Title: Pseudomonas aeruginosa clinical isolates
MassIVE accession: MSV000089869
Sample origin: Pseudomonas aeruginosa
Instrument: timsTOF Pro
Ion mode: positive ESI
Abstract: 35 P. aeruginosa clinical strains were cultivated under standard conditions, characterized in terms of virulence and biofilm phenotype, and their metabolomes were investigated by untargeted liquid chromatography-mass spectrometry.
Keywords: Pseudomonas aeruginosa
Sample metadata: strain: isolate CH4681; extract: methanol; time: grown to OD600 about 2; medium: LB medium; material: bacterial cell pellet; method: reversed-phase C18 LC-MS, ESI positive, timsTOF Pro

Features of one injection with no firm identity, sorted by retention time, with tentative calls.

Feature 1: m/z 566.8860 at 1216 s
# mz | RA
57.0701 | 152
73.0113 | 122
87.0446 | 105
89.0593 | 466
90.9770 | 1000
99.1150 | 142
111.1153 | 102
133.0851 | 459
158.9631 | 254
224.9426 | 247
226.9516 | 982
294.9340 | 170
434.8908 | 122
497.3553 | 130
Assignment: Reads as inorganic or metal-containing ion. A better scan would help confirm this. (p = 0.77)

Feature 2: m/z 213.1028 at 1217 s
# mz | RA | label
55.0527 | 74 | 
118.0673 | 50 | 
127.0454 | 53 | 
130.0661 | 66 | C9H8N+ loss of C4H5NO
141.0595 | 57 | 
144.0682 | 53 | C9H8N2+•
155.0599 | 136 | C10H7N2+ loss of C3H6O
156.9550 | 81 | 
168.0677 | 68 | C11H8N2+•
169.0769 | 382 | C11H9N2+ loss of C2H4O
170.0830 | 427 | C11H10N2+•
195.1306 | 57 | 
198.0782 | 303 | C12H10N2O+•
213.1026 | 1000 | C13H13N2O+ (precursor)
Assignment: Likely formula C13H12N2O ([M+H]+, ion C13H13N2O+). A better scan would help confirm this. (p = 0.86).
Ranked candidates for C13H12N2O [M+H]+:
  35% Harmine, COc1ccc2c(c1)[nH]c1c(C)nccc12
  10% 6-Methoxyharman, COc1ccc2[nH]c3c(C)nccc3c2c1
  55% none of these

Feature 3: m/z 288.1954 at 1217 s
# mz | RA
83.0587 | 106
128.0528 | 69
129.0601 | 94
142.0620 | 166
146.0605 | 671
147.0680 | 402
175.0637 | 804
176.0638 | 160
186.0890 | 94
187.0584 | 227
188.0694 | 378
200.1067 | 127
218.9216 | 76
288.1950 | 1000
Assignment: The ion is C18H26NO2+. A better scan would help confirm this.

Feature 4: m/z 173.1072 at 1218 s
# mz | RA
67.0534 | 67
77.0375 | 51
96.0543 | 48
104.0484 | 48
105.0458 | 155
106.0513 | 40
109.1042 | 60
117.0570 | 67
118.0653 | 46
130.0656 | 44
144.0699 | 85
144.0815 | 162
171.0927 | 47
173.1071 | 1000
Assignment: The ion is C11H13N2+.

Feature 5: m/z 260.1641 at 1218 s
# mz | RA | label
64.9805 | 44 | 
77.0386 | 65 | C6H5+
93.0565 | 70 | C6H7N+•
104.0515 | 76 | 
105.0321 | 51 | 
118.0654 | 87 | C8H8N+
132.0827 | 45 | 
146.0601 | 472 | C9H8NO+
147.0690 | 368 | 
154.1583 | 42 | 
175.0638 | 67 | 
176.0684 | 44 | 
188.0709 | 44 | C11H10NO2+ loss of C5H12
260.1647 | 1000 | C16H22NO2+ (precursor)
Assignment: Likely formula C16H21NO2 ([M+H]+, ion C16H22NO2+). A better scan would help confirm this. (p = 0.86).
Ranked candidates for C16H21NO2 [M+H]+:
  33% 2-heptyl-3-hydroxy-4(1H)-Quinolone, CCCCCCCc1nc2ccccc2c(O)c1O
  67% none of these

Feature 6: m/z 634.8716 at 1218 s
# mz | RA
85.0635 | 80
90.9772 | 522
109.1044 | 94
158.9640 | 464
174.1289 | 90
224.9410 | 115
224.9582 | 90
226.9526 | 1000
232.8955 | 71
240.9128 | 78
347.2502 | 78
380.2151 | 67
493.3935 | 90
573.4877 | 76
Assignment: Reads as inorganic or metal-containing ion. (p = 0.80)

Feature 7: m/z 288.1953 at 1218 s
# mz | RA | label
82.9445 | 113 | 
83.0840 | 131 | 
93.0555 | 106 | 
104.0490 | 95 | C7H6N+
130.0645 | 371 | C9H8N+
146.0593 | 608 | C9H8NO+
147.0688 | 456 | C9H9NO+•
158.0605 | 102 | C10H8NO+
159.0639 | 208 | 
175.0627 | 597 | C10H9NO2+•
176.0676 | 88 | 
184.0740 | 131 | 
188.0708 | 329 | C11H10NO2+
288.1970 | 1000 | C18H26NO2+ (precursor)
Assignment: Tentative composition C18H26NO2+. A better scan would help confirm this. (p = 0.90)

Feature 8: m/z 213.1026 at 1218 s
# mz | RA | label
66.0408 | 92 | 
118.0647 | 41 | C8H8N+ loss of C5H5NO
120.0816 | 53 | C8H10N+ loss of C5H3NO
129.0532 | 84 | 
141.0597 | 84 | 
143.0636 | 88 | 
144.0801 | 178 | C10H10N+ loss of C3H3NO
154.0566 | 53 | 
169.0751 | 223 | C11H9N2+ loss of C2H4O
170.0834 | 504 | C11H10N2+•
198.0793 | 289 | C12H10N2O+•
198.8850 | 31 | 
213.1020 | 1000 | C13H13N2O+ (precursor)
Assignment: Likely Harmine, COc1ccc2c(c1)[nH]c1c(C)nccc12 (C13H12N2O, [M+H]+). (p = 0.83).
Ranked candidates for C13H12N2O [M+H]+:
  83% Harmine, COc1ccc2c(c1)[nH]c1c(C)nccc12
  17% none of these

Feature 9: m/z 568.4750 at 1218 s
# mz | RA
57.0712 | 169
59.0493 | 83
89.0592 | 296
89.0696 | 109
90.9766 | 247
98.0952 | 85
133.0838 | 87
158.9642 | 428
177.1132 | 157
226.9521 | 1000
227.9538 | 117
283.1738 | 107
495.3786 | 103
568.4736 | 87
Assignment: By mass alone: 89.0592 C4H9O2+, 59.0493 C3H7O+. Possible markers: 89.0592 (polyethylene glycol unit).

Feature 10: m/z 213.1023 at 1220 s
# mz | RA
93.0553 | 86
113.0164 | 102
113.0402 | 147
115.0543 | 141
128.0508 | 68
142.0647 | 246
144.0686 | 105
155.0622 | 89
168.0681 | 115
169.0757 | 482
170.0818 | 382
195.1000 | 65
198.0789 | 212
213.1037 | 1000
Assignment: By mass alone: 142.0647 C10H8N+, 115.0543 C9H7+.

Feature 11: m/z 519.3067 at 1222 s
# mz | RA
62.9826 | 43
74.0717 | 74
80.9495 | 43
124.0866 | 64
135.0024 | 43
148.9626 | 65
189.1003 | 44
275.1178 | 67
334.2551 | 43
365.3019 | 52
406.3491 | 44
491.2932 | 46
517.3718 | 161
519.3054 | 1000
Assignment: By mass alone: 124.0866 C6H10N3+, 74.0717 C2H8N3+.

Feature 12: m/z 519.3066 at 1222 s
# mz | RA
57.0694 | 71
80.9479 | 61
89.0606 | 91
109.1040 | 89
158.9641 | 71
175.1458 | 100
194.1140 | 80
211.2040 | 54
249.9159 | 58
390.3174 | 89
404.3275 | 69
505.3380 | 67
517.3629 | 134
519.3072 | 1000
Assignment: By mass alone: 57.0694 C4H9+.

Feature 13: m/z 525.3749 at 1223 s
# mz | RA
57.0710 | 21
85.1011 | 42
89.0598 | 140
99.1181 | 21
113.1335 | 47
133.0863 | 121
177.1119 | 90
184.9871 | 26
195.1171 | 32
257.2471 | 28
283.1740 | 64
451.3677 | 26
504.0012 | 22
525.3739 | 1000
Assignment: By mass alone: 133.0863 C6H13O3+, 89.0598 C4H9O2+, 85.1011 C6H13+. Possible markers: 133.0863 (polyethylene glycol unit), 89.0598 (polyethylene glycol unit).

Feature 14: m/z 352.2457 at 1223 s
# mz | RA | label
61.0103 | 138 | 
75.0256 | 119 | 
80.9486 | 190 | 
81.0189 | 761 | CH5O4+
90.9757 | 1000 | 
94.0254 | 336 | C3H5NNaO+
101.0427 | 107 | 
123.1156 | 101 | 
139.0135 | 135 | 
150.0876 | 263 | 
165.1112 | 269 | C7H17O4+
177.0889 | 171 | C9H14NaO2+
194.1157 | 768 | C9H17NNaO2+
195.1177 | 187 | 
Assignment: Tentative composition C18H35NNaO4+. (p = 0.62).
Ranked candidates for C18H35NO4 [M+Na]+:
  14% CCCCCCCCC1OOC(CCCCCCCC(N)=O)O1 (in silico)
  86% none of these

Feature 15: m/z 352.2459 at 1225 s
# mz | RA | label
80.9496 | 76 | 
81.0185 | 1000 | CH5O4+
90.9773 | 341 | 
94.0262 | 132 | C3H5NNaO+
108.0427 | 155 | C4H7NNaO+
113.0775 | 138 | 
122.0592 | 120 | C7H8NO+
123.0650 | 122 | C4H11O4+
136.0723 | 69 | C6H11NNaO+
150.0894 | 128 | C7H13NNaO+
156.9535 | 75 | 
158.9646 | 190 | 
165.1119 | 151 | C7H17O4+
194.1152 | 704 | C9H17NNaO2+
Assignment: Likely formula C18H35NO4 ([M+Na]+, ion C18H35NNaO4+). (p = 0.70).
Ranked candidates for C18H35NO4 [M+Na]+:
  19% CCCCCCCCC1OOC(CCCCCCCC(N)=O)O1 (in silico)
  81% none of these

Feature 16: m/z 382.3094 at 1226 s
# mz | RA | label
55.0551 | 36 | 
84.0502 | 48 | 
101.0727 | 44 | 
146.0582 | 37 | 
158.0587 | 42 | 
159.0680 | 770 | C10H9NO+•
160.0709 | 113 | 
170.1529 | 38 | 
172.0757 | 1000 | C11H10NO+
173.0808 | 78 | 
186.0912 | 76 | C12H12NO+
214.1233 | 101 | C14H16NO+
256.1743 | 39 | 
382.3087 | 996 | C26H40NO+ (precursor)
Assignment: Likely formula C26H39NO ([M+H]+, ion C26H40NO+). A better scan would help confirm this. (p = 0.70)

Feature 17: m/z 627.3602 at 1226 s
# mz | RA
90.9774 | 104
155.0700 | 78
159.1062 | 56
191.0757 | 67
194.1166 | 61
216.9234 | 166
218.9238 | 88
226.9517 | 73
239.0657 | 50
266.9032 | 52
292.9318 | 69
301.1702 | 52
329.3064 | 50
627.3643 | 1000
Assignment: By mass alone: 155.0700 C8H11O3+.

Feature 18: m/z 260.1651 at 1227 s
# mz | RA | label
117.0705 | 39 | C9H9+
118.0666 | 51 | 
119.0720 | 45 | 
120.0811 | 41 | C8H10N+
129.0600 | 39 | 
130.0644 | 76 | C9H8N+
132.0466 | 51 | 
133.0519 | 75 | C8H7NO+•
146.0604 | 424 | C9H8NO+
147.0670 | 84 | C9H9NO+•
175.0634 | 452 | C10H9NO2+•
176.0670 | 40 | 
188.0720 | 118 | 
260.1632 | 1000 | C16H22NO2+ (precursor)
Assignment: Likely formula C16H21NO2 ([M+H]+, ion C16H22NO2+). A better scan would help confirm this. (p = 0.91).
Ranked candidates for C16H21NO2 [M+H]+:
  26% 2-heptyl-3-hydroxy-4(1H)-Quinolone, CCCCCCCc1nc2ccccc2c(O)c1O
  74% none of these

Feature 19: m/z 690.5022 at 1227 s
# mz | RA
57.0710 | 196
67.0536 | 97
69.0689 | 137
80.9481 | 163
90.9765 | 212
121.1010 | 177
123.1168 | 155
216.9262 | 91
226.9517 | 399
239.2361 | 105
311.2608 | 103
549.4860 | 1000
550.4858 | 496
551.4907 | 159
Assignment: By mass alone: 123.1168 C9H15+, 121.1010 C9H13+.

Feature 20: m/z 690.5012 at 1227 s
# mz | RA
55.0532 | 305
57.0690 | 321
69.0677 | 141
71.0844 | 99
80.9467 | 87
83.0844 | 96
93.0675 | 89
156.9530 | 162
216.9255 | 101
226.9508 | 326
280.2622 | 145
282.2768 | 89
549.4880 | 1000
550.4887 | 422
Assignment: Unassigned.

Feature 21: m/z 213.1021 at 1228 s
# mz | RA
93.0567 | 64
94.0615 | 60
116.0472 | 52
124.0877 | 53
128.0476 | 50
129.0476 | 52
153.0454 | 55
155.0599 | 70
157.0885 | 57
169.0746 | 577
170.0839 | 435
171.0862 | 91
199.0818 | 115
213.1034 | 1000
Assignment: The ion is C13H13N2O+. A better scan would help confirm this.

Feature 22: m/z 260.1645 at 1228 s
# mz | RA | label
55.0168 | 77 | 
93.0570 | 59 | 
116.0493 | 61 | C8H6N+
118.0651 | 138 | C8H8N+
119.0759 | 79 | 
128.0524 | 79 | 
130.0624 | 49 | 
146.0590 | 605 | C9H8NO+
147.0678 | 258 | C9H9NO+•
148.0716 | 124 | 
175.0639 | 353 | 
176.0661 | 95 | 
188.0691 | 209 | 
260.1642 | 1000 | C16H22NO2+ (precursor)
Assignment: Likely formula C16H21NO2 ([M+H]+, ion C16H22NO2+). A better scan would help confirm this. (p = 0.91).
Ranked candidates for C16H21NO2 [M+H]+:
  26% 2-heptyl-3-hydroxy-4(1H)-Quinolone, CCCCCCCc1nc2ccccc2c(O)c1O
  74% none of these

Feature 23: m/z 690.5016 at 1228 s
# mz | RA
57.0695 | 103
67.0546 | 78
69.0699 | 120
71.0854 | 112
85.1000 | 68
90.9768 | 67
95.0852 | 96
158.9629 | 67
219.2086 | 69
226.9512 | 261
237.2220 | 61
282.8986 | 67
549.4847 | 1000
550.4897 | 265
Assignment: By mass alone: 95.0852 C7H11+, 71.0854 C5H11+, 69.0699 C5H9+, 67.0546 C5H7+, 57.0695 C4H9+.

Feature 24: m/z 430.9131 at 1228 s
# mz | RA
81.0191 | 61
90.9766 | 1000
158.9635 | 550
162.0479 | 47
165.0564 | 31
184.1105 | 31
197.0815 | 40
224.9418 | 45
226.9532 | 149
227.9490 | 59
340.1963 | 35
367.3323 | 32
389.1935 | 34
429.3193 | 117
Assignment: Likely salt cluster ion: C6H6O12Na7+. (p = 0.84)

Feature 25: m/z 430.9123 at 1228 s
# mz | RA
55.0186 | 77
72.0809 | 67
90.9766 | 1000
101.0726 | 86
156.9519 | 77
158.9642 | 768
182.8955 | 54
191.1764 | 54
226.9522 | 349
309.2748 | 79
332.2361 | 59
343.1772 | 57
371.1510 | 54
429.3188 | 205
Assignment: Likely salt cluster ion: C6H6O12Na7+. (p = 0.84)

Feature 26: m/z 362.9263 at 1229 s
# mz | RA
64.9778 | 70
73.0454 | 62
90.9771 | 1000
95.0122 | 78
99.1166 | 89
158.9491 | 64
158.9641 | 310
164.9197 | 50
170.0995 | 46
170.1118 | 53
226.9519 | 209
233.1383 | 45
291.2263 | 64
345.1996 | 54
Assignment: Reads as inorganic or metal-containing ion. (p = 0.80)

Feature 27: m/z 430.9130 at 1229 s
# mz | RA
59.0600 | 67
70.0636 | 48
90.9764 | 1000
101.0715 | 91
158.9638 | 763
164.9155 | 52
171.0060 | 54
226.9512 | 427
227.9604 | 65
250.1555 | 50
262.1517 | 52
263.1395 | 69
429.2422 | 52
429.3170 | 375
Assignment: Likely salt cluster ion: C6H6O12Na7+. (p = 0.84)

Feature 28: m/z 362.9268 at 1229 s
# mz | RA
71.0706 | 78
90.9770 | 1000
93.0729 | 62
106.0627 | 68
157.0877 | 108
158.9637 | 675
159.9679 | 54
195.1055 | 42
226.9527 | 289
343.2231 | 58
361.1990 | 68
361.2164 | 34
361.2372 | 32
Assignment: Reads as inorganic or metal-containing ion. (p = 0.80)

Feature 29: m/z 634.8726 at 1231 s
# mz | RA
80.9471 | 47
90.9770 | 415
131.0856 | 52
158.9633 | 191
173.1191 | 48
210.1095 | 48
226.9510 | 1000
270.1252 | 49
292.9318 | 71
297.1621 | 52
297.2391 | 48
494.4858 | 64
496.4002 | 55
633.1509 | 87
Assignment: Reads as inorganic or metal-containing ion. A better scan would help confirm this. (p = 0.78)
